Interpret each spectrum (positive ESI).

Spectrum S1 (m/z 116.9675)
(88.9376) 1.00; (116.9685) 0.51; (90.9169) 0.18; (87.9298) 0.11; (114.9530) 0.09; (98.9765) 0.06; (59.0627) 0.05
Likely inorganic or metal-containing ion. Elutes at 11.5 min.

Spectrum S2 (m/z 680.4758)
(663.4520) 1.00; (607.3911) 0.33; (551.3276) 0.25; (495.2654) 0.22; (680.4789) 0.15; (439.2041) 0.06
Likely Tris(2,4-di-tert-butylphenyl)phosphate, CC(C)(C)c1ccc(OP(=O)(Oc2ccc(C(C)(C)C)cc2C(C)(C)C)Oc2ccc(C(C)(C)C)cc2C(C)(C)C)c(C(C)(C)C)c1 or a close isomer (C42H63O4P, [M+NH4]+). Elutes at 12.6 min.
Chance of each structure for C42H63O4P [M+NH4]+: 36% Tris(2,4-di-tert-butylphenyl)phosphate, CC(C)(C)c1ccc(OP(=O)(Oc2ccc(C(C)(C)C)cc2C(C)(C)C)Oc2ccc(C(C)(C)C)cc2C(C)(C)C)c(C(C)(C)C)c1; 4% tris(3,5-ditert-butylphenyl) phosphate, CC(C)(C)c1cc(OP(=O)(Oc2cc(C(C)(C)C)cc(C(C)(C)C)c2)Oc2cc(C(C)(C)C)cc(C(C)(C)C)c2)cc(C(C)(C)C)c1; 60% not listed
Peaks: m/z 439.2041 C26H32O4P+; m/z 495.2654 C30H40O4P+; m/z 551.3276 C34H48O4P+; m/z 607.3911 C38H56O4P+ (C4H11N lost); m/z 663.4520 C42H64O4P+ (NH3 lost); m/z 680.4789 C42H67NO4P+ (precursor)

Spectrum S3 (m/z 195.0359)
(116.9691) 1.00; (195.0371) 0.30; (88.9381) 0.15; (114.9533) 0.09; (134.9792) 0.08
Likely inorganic or metal-containing ion. Elutes at 11.6 min.

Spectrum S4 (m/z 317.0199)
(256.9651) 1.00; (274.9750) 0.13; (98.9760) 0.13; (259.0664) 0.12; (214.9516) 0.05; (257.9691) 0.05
Likely inorganic or metal-containing ion. Elutes at 17.5 min.

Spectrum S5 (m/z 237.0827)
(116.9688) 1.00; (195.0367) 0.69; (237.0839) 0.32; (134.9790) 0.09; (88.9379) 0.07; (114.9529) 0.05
Probably not a sample metabolite as such: calcium adduct ion, CaC8H21O3S+. Elutes at 11.6 min.

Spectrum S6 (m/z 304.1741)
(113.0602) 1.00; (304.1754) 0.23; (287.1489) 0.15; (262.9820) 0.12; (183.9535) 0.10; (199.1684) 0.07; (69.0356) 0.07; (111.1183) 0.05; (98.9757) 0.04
Formula candidates: C14H26NO6+ (score 0.34, explains 34%). Neutral losses: NH3 to 287.1489. By mass alone: 113.0602 C6H9O2+. Elutes at 14.9 min.

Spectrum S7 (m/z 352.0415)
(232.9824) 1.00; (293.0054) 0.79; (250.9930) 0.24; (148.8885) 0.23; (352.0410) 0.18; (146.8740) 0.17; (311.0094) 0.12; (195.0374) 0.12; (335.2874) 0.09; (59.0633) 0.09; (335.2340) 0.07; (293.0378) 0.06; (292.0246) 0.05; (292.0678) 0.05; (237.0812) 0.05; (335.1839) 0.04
No annotation. Elutes at 11.9 min.

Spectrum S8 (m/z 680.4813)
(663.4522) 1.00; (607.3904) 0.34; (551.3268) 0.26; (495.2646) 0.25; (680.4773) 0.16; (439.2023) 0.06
Likely Tris(2,4-di-tert-butylphenyl)phosphate, CC(C)(C)c1ccc(OP(=O)(Oc2ccc(C(C)(C)C)cc2C(C)(C)C)Oc2ccc(C(C)(C)C)cc2C(C)(C)C)c(C(C)(C)C)c1 or a close isomer (C42H63O4P, [M+NH4]+). Elutes at 17.6 min.
Chance of each structure for C42H63O4P [M+NH4]+: 36% Tris(2,4-di-tert-butylphenyl)phosphate, CC(C)(C)c1ccc(OP(=O)(Oc2ccc(C(C)(C)C)cc2C(C)(C)C)Oc2ccc(C(C)(C)C)cc2C(C)(C)C)c(C(C)(C)C)c1; 4% tris(3,5-ditert-butylphenyl) phosphate, CC(C)(C)c1cc(OP(=O)(Oc2cc(C(C)(C)C)cc(C(C)(C)C)c2)Oc2cc(C(C)(C)C)cc(C(C)(C)C)c2)cc(C(C)(C)C)c1; 60% not listed
Peaks: m/z 439.2023 C26H32O4P+; m/z 495.2646 C30H40O4P+; m/z 551.3268 C34H48O4P+; m/z 607.3904 C38H56O4P+ (C4H11N lost); m/z 663.4522 C42H64O4P+ (NH3 lost); m/z 680.4773 C42H67NO4P+ (precursor)

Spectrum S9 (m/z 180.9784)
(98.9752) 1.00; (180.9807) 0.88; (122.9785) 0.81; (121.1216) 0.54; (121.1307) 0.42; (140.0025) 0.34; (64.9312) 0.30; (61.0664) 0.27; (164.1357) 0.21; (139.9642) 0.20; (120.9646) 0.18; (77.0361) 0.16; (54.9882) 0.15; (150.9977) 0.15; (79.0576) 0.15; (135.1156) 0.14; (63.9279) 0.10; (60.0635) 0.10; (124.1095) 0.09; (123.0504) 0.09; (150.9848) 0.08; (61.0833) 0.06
Likely inorganic or metal-containing ion. A better scan would help confirm this. Elutes at 11.5 min.

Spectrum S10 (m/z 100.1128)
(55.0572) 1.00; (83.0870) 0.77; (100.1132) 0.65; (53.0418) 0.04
Ion formula C6H14N+; adduct and structure open. Elutes at 11.6 min.

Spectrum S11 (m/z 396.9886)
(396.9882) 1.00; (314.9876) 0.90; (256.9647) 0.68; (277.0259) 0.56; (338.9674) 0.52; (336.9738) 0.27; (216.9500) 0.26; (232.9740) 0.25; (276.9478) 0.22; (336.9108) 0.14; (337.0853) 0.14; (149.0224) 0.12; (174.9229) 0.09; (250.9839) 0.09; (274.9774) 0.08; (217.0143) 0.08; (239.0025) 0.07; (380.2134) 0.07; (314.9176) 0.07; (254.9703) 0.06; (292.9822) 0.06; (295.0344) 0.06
Likely inorganic or metal-containing ion. Elutes at 17.7 min.

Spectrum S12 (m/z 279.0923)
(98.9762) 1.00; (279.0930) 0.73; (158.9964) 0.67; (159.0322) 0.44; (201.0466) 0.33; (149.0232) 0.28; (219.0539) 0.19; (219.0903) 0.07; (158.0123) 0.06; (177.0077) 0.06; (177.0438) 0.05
Ion formula C18H16OP+; adduct and structure open. Some main peaks are unassigned, so the spectrum may be mixed. Elutes at 14.3 min.

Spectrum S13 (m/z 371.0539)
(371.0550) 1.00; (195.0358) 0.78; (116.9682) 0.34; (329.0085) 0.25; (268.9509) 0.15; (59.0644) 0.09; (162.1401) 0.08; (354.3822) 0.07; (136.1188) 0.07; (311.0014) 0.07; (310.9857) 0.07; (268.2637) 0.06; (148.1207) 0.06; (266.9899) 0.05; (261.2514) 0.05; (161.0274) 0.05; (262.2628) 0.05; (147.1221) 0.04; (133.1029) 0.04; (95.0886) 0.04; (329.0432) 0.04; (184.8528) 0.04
Likely metal adduct ion. A better scan would help confirm this. Elutes at 11.3 min.

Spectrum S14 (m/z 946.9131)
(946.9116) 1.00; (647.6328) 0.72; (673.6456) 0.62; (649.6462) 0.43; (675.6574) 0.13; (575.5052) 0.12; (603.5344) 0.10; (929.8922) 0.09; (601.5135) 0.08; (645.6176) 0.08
Ion formula probably C61H120NO5+. This ion alone may not settle the call. Elutes at 11.9 min.

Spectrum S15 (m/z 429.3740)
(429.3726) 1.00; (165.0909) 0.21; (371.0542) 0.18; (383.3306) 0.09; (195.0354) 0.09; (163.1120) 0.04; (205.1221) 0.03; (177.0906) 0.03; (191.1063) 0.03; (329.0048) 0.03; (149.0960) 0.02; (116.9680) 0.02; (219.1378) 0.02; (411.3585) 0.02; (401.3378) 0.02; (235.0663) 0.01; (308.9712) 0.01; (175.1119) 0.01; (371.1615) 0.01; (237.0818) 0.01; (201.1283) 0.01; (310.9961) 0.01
Likely formula C29H48O2 ([M+H]+, ion C29H49O2+). Class: Prenol lipids. Elutes at 12.0 min.
Chance of each structure for C29H48O2 [M+H]+: 25% Cc1c(C)c2c(c(C)c1O)CCC(C)(C=CCC(C)CCCC(C)CCCC(C)C)O2; 3% C=C(C)C(CCC(C)CCCC(C)C)CCC1(C)CCc2c(C)c(O)c(C)c(C)c2O1; 72% not listed
Peaks: m/z 149.0960 C10H13O+; m/z 163.1120 C11H15O+; m/z 165.0909 C10H13O2+; m/z 175.1119 C12H15O+; m/z 177.0906 C11H13O2+; m/z 191.1063 C12H15O2+; m/z 201.1283 C14H17O+; m/z 205.1221 C13H17O2+; m/z 219.1378 C14H19O2+; m/z 383.3306 C27H43O+ (C2H6O lost); m/z 429.3726 C29H49O2+ (precursor)

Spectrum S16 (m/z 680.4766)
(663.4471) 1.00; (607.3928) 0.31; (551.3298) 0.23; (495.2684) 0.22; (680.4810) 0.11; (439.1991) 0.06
Ion formula C42H67NO4P+; adduct and structure open. Elutes at 11.4 min.

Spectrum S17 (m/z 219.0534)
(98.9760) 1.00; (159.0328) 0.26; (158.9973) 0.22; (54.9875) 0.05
Likely metal adduct ion. Elutes at 13.9 min.

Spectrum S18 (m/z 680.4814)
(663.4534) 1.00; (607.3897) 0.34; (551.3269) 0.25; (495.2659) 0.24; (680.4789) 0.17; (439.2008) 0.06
Likely Tris(2,4-di-tert-butylphenyl)phosphate, CC(C)(C)c1ccc(OP(=O)(Oc2ccc(C(C)(C)C)cc2C(C)(C)C)Oc2ccc(C(C)(C)C)cc2C(C)(C)C)c(C(C)(C)C)c1 or a close isomer (C42H63O4P, [M+NH4]+). Elutes at 15.7 min.
Chance of each structure for C42H63O4P [M+NH4]+: 36% Tris(2,4-di-tert-butylphenyl)phosphate, CC(C)(C)c1ccc(OP(=O)(Oc2ccc(C(C)(C)C)cc2C(C)(C)C)Oc2ccc(C(C)(C)C)cc2C(C)(C)C)c(C(C)(C)C)c1; 4% tris(3,5-ditert-butylphenyl) phosphate, CC(C)(C)c1cc(OP(=O)(Oc2cc(C(C)(C)C)cc(C(C)(C)C)c2)Oc2cc(C(C)(C)C)cc(C(C)(C)C)c2)cc(C(C)(C)C)c1; 60% not listed
Peaks: m/z 495.2659 C30H40O4P+; m/z 551.3269 C34H48O4P+; m/z 607.3897 C38H56O4P+ (C4H11N lost); m/z 663.4534 C42H64O4P+ (NH3 lost); m/z 680.4789 C42H67NO4P+ (precursor)

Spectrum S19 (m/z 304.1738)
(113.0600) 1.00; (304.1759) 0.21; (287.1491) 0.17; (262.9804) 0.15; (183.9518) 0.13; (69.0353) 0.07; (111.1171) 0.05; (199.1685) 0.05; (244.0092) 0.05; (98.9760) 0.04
Formula candidates: C14H26NO6+ (score 0.48, explains 41%). Neutral losses: NH3 to 287.1491. By mass alone: 113.0600 C6H9O2+. Elutes at 16.6 min.

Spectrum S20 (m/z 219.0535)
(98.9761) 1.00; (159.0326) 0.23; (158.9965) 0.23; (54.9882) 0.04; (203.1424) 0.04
Likely metal adduct ion. Elutes at 11.7 min.

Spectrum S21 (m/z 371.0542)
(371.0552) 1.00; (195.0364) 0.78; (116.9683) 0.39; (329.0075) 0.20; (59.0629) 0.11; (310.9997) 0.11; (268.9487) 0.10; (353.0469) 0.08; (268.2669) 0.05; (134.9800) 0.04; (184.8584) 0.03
Likely metal adduct ion. Elutes at 11.7 min.

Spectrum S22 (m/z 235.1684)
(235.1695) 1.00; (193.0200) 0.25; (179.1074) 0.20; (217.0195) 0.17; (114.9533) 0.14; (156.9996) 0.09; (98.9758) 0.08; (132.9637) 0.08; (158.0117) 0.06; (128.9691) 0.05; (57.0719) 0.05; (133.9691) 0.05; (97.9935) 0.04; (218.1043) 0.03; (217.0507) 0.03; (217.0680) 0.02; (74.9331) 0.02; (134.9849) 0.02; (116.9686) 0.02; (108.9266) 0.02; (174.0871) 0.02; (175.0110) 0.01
Ion formula probably C15H23O2+. This spectrum alone may not be enough to confirm it. Elutes at 14.5 min.

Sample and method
Organism: Homo sapiens
Material: fasted plasma
Method: positive mode QTOF
Clinical group: healthy control
Data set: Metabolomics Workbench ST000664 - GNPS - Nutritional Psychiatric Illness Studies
